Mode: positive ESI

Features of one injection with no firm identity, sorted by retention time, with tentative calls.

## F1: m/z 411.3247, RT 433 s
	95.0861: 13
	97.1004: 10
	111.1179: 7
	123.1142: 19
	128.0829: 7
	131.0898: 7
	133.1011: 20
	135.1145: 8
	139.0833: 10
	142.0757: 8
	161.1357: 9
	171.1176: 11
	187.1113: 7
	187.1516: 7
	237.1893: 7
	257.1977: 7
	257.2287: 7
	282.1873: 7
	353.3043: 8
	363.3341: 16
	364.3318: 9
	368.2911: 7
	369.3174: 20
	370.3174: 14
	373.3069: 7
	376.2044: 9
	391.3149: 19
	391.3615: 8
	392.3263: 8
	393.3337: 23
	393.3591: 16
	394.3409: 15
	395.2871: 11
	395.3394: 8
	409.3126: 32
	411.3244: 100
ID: Best ion formula, uncertain: C28H43O2+. A better scan would help confirm this.

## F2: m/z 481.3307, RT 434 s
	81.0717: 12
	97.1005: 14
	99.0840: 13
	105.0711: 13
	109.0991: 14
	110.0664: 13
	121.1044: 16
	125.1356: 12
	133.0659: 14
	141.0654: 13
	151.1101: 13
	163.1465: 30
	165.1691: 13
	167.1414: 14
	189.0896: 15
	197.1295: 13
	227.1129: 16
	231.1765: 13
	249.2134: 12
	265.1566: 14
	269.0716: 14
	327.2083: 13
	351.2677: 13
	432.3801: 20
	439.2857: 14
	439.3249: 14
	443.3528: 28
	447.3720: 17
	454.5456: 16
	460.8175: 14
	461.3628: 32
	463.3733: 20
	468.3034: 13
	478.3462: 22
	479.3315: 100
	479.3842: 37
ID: Low-mass fragments fit 141.0654 C6H9N2O2+, 97.1005 C7H13+.

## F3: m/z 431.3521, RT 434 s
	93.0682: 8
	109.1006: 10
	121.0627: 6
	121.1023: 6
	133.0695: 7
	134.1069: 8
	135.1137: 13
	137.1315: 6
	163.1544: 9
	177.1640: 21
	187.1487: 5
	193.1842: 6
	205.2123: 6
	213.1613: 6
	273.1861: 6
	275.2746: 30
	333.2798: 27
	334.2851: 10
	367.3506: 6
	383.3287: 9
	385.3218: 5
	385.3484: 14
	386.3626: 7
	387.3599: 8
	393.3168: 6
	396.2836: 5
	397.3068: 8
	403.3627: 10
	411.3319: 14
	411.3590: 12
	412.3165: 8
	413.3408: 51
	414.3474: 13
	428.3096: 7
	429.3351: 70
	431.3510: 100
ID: Composition C28H47O3+; not identified further.

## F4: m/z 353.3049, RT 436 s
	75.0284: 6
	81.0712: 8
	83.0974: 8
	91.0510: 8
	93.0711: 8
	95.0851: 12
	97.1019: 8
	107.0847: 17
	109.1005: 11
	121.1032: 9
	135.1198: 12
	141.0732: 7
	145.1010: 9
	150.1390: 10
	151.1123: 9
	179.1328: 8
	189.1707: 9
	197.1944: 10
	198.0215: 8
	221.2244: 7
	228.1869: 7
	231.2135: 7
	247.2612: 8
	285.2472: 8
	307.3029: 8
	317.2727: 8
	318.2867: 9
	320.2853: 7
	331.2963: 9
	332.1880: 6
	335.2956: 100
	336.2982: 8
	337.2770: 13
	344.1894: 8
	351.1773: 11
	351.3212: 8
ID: Composition C22H41O3+; not identified further.

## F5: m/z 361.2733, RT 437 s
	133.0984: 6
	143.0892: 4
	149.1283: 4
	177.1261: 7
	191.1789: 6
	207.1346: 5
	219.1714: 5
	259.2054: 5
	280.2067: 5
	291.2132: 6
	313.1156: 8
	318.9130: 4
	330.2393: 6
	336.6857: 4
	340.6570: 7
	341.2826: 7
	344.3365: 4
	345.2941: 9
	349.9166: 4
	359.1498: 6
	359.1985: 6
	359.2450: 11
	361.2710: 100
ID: Best ion formula, uncertain: C23H37O3+.

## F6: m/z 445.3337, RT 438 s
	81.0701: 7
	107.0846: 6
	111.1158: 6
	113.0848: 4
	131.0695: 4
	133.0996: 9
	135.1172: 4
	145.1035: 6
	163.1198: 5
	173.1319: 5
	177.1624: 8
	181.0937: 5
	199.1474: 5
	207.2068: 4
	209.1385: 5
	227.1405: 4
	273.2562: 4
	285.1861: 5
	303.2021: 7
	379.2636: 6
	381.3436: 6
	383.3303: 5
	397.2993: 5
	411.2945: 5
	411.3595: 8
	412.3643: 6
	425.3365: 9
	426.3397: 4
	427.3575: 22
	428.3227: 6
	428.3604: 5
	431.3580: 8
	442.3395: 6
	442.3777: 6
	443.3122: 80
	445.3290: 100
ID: Low-mass fragments fit 173.1319 C13H17+, 135.1172 C10H15+, 107.0846 C8H11+, 81.0701 C6H9+.

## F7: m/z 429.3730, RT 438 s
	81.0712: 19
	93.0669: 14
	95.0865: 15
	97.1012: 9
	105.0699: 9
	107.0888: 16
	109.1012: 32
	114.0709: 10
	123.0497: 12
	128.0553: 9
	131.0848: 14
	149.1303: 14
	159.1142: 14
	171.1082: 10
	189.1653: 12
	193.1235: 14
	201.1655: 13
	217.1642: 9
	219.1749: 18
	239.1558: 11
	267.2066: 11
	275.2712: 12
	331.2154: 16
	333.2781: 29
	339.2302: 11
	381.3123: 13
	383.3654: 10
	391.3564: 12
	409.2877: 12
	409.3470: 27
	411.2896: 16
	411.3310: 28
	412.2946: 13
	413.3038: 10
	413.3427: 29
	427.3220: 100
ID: Best ion formula, uncertain: C29H49O2+.

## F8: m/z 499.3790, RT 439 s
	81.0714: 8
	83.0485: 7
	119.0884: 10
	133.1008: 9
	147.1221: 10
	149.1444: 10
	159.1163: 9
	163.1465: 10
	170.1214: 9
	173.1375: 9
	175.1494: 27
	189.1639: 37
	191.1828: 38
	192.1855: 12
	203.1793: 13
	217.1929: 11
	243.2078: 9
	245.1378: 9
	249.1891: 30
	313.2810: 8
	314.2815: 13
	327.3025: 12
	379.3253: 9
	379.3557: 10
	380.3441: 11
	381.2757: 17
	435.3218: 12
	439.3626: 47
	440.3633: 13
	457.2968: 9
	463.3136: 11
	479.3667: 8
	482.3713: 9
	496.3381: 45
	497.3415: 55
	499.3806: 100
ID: Low-mass fragments fit 159.1163 C12H15+, 133.1008 C10H13+.

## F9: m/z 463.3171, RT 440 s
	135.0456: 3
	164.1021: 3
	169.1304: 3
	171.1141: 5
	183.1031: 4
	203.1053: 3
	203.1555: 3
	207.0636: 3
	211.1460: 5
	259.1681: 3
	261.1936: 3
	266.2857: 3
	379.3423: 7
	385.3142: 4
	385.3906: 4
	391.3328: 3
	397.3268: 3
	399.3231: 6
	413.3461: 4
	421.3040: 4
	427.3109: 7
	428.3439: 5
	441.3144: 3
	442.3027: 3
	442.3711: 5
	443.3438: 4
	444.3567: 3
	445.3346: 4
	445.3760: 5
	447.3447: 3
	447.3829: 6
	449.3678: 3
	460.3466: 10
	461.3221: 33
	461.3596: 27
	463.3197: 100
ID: Best ion formula, uncertain: C29H44NaO3+. This ion alone may not settle the call.

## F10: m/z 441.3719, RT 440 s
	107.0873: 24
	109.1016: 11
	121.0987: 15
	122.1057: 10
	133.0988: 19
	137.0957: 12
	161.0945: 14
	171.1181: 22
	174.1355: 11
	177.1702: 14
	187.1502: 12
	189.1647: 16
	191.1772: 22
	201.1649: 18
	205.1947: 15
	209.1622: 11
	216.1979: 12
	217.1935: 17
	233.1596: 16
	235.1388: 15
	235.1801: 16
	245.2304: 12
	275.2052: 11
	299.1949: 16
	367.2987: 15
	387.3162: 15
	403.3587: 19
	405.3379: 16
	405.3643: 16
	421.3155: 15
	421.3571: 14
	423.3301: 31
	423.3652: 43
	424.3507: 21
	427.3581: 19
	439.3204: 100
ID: Best ion formula, uncertain: C30H49O2+.

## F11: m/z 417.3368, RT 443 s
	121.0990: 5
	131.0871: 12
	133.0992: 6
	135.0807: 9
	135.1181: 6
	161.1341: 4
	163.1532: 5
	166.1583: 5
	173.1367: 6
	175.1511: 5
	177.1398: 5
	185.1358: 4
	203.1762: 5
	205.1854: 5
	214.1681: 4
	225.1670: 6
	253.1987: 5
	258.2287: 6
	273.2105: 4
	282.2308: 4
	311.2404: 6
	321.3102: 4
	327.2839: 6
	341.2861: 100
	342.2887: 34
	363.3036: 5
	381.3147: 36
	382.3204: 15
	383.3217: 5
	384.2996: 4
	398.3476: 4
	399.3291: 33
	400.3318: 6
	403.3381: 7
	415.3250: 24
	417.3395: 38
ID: Ion C27H45O3+, likely [M+H]+ of C27H44O3; structure open.

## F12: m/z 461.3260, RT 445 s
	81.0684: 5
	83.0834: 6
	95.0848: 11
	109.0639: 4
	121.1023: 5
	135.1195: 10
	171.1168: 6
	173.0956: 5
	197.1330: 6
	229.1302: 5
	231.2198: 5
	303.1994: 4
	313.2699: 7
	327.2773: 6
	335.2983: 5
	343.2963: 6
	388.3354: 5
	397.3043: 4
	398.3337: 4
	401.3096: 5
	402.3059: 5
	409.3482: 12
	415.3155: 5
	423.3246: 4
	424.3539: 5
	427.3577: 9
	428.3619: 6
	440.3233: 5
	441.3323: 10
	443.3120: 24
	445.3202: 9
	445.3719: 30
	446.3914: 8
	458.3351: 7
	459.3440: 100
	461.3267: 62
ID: Best ion formula, uncertain: C28H45O5+.

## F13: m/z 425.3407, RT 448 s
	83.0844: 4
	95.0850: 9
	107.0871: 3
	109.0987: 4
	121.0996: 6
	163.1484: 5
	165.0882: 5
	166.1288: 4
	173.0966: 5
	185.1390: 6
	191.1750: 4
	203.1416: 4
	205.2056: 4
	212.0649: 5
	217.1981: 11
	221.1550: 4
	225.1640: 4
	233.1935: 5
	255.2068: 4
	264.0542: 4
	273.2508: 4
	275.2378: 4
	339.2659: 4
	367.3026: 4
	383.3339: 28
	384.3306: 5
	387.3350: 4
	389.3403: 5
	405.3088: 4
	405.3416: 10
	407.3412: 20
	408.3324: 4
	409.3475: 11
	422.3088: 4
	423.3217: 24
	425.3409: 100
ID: Best ion formula, uncertain: C29H45O2+.

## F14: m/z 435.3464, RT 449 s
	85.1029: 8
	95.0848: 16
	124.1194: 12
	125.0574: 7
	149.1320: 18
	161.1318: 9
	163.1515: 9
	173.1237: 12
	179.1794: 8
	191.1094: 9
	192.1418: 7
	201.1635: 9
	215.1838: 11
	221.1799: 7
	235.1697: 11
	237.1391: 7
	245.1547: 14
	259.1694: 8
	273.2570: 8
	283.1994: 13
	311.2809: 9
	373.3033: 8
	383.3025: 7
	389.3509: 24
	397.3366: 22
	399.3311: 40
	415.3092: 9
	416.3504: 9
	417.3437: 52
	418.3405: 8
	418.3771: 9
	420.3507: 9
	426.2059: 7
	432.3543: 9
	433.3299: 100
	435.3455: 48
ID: Composition C27H47O4+; not identified further.

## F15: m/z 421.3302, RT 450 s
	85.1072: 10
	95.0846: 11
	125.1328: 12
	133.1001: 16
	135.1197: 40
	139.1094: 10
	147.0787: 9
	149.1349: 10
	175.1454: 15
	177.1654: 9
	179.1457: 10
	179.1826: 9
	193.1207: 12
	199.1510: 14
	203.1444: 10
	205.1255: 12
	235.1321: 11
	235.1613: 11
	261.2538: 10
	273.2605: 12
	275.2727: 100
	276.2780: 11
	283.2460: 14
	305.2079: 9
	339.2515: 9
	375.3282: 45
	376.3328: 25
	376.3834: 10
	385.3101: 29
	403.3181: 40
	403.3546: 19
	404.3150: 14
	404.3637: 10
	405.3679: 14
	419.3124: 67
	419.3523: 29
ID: Composition C26H45O4+; not identified further.

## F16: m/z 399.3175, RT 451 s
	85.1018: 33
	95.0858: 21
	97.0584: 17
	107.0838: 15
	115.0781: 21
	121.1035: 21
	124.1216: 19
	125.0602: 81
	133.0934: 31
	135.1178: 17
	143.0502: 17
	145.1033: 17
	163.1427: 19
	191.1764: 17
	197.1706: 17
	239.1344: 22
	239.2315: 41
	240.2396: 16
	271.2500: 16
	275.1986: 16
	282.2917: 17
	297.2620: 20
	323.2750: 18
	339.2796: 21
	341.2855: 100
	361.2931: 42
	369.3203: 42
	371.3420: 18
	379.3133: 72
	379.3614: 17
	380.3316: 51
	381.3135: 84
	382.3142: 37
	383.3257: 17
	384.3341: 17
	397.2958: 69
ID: Low-mass fragments fit 125.0602 C7H9O2+, 95.0858 C7H11+, 85.1018 C6H13+.
